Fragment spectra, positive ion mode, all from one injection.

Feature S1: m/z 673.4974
1. 89.0591=1%
2. 133.0849=1%
3. 184.0720=1%
4. 320.2260=1%
5. 321.2372=1% (C18H34NaO3+)
6. 335.2170=3%
7. 336.2209=1%
8. 337.2329=9%
9. 357.1994=1% (C20H30NaO4+)
10. 375.2480=1%
11. 391.2432=1%
12. 393.2581=2%
13. 637.4363=1%
14. 673.4944=100% (C39H70NaO7+ (precursor))
What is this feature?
Ion formula probably C39H70NaO7+. Retention time: 8.5 min. Collision energy 27.

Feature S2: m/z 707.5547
1. 83.0598=9% (C4H7N2+)
2. 84.0440=17% (C4H6NO+)
3. 101.0701=10% (C4H9N2O+)
4. 129.0651=100% (C5H9N2O2+)
5. 130.0491=90% (C5H8NO3+)
6. 147.0755=92% (C5H11N2O3+)
7. 243.2088=9% (C18H27+)
8. 261.2197=39% (C18H29O+)
9. 263.2352=10% (C18H31O+)
10. 279.2307=14% (C18H31O2+)
11. 390.2615=10% (C23H36NO4+)
12. 407.2878=19% (C23H39N2O4+)
13. 409.3044=12% (C23H41N2O4+)
14. 639.4524=32%
Identity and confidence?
Ion formula probably C41H75N2O7+. (p = 0.59). Retention time: 8.5 min. Collision energy 27.

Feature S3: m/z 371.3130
1. 81.0694=3%
2. 95.0849=3%
3. 101.0592=43% (C5H9O2+)
4. 111.0435=84% (C6H7O2+)
5. 129.0539=100% (C6H9O3+)
6. 145.1383=3%
7. 147.0643=52% (C6H11O4+)
8. 268.2617=6%
9. 285.0089=3%
Identity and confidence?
[M+H]+ of C22H42O4, probably Di(2-ethylhexyl) adipate, CCCCC(CC)COC(=O)CCCCC(=O)OCC(CC)CCCC. Likely class: Fatty Acyls. (p = 0.76). Retention time: 8.5 min. Collision energy 27.
Chance of each structure for C22H42O4 [M+H]+: Di(2-ethylhexyl) adipate, CCCCC(CC)COC(=O)CCCCC(=O)OCC(CC)CCCC: 0.76 | Dioctyl adipate, CCCCCCCCOC(=O)CCCCC(=O)OCCCCCCCC: 0.07 | other: 0.17

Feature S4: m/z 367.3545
1. 81.0692=10% (C6H9+)
2. 83.0849=9% (C6H11+)
3. 85.0641=4% (C5H9O+)
4. 85.1006=5% (C6H13+)
5. 95.0850=18% (C7H11+)
6. 97.1004=11% (C7H13+)
7. 99.0796=8% (C6H11O+)
8. 109.1004=10% (C8H13+)
9. 111.1162=4% (C8H15+)
10. 113.0954=4% (C7H13O+)
11. 121.1001=4% (C9H13+)
12. 123.1159=7% (C9H15+)
13. 137.1317=6% (C10H17+)
14. 367.3543=100% (C24H47O2+ (precursor))
What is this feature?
Likely formula C24H46O2 ([M+H]+, ion C24H47O2+). (p = 0.79). Retention time: 8.5 min. Collision energy 27.

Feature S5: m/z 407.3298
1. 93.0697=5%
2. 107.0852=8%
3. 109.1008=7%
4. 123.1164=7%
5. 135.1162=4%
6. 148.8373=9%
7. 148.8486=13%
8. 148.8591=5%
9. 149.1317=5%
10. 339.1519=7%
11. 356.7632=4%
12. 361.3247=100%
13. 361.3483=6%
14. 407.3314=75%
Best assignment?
Ion formula probably C23H45NNaO3+. What was isolated is the M+1 isotope of that ion. Retention time: 8.5 min. Collision energy 27.

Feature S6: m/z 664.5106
1. 81.0695=6% (C6H9+)
2. 95.0851=5% (C7H11+)
3. 97.1005=4%
4. 109.1007=6% (C8H13+)
5. 129.0651=5%
6. 130.0491=4%
7. 147.0754=6%
8. 275.1985=9% (C18H27O2+)
9. 293.2091=100% (C18H29O3+)
10. 337.2714=56% (C21H37O3+)
11. 367.2454=20% (C21H35O5+)
12. 496.2643=6%
13. 552.3309=5%
14. 629.4738=33% (C39H65O6+ loss of H2O + NH3)
What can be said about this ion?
Ion formula probably C39H70NO7+. Retention time: 8.5 min. Collision energy 27.

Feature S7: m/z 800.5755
1. 86.0960=3%
2. 124.9991=1%
3. 184.0722=100% (C5H15NO4P+)
4. 185.0757=1%
5. 782.5652=1%
6. 800.5767=2% (C44H83NO9P+ (precursor))
Which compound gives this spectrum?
Ion formula probably C44H83NO9P+. Likely class: Glycerophospholipids. (p = 0.88). Retention time: 8.5 min. Collision energy 27.

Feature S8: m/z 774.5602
1. 86.0961=2%
2. 124.9991=1%
3. 184.0722=100% (C5H15NO4P+)
4. 756.5507=3%
Best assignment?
Likely the lipid PC 34:2;O (C42H80NO9P, [M+H]+). (p = 0.87). Retention time: 8.5 min. Collision energy 27.

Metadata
Source: Helicoverpa armigera
MS platform: Thermo Fusion Tribrid Orbitrap
Medium: artificial diet
Treatment: artificial diet (control)
Material: whole larvae
Time: early response (0.5-6 h)
Method: positive mode
Run details: sample source: Early
Dataset: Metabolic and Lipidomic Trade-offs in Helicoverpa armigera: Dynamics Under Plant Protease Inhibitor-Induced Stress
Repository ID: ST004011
